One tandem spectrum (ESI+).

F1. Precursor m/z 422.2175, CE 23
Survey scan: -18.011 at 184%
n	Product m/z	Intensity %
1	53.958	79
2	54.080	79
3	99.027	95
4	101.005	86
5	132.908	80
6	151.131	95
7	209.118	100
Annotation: Tentative composition C22H32NO7+. This scan alone may not settle the call. Much of the strong signal is not assigned to this ion. RT = 16.9 min

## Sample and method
Sample origin: Homo sapiens
Instrument: Thermo Orbitrap Exploris 240
Preparation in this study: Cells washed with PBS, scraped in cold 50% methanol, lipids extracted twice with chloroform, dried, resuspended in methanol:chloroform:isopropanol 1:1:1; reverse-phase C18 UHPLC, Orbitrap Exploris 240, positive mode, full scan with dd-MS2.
This injection: strain: HFF-hTERT fibroblasts; treatment: mock infection; material: cultured fibroblast cells; time: 24 hours post infection; chromatography: Reversed phase; Phenomenex Kinetex C18 (100 x 2.1mm,2.6um)
Title: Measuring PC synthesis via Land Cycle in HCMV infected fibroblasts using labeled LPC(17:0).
